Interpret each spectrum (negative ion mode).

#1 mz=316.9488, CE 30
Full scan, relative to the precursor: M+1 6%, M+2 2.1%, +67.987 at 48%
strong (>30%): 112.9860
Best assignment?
Probably not a sample metabolite as such: salt cluster ion, C5HO6F6Na2-. (p = 0.95). Retention 0.9 min.

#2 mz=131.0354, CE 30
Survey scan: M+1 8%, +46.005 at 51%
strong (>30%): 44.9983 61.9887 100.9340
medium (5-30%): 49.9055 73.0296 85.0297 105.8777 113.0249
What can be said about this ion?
Ion formula C5H7O4-; adduct and structure open. Retention 0.9 min.

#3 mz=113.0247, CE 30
strong (>30%): 44.9984 [CHO2- loss of C4H4O]
Best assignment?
Likely formula C5H6O3 ([M-H]-, ion C5H5O3-). This scan alone may not settle the call. (p = 0.77) The spectrum may be mixed. Retention 0.9 min.
Possible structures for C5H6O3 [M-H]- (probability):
  2-oxopent-4-enoate, C=CCC(=O)C(=O)O: 0.10
  3-methyl-2-oxobut-3-enoic acid, C=C(C)C(=O)C(=O)O: 0.05
  other: 0.85

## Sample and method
Instrument: Thermo Orbitrap Exploris 120
Sample metadata: method: negative ion mode; group: thermophile; material: sterilized milk culture; strain: isolate DR1; treatment: thermophilic isolate inoculated, 55 C for 48 hours; chromatography: Reversed phase; ACQUITY UPLC HSS T3 (150 x 2.1mm,1.8um)
Dataset: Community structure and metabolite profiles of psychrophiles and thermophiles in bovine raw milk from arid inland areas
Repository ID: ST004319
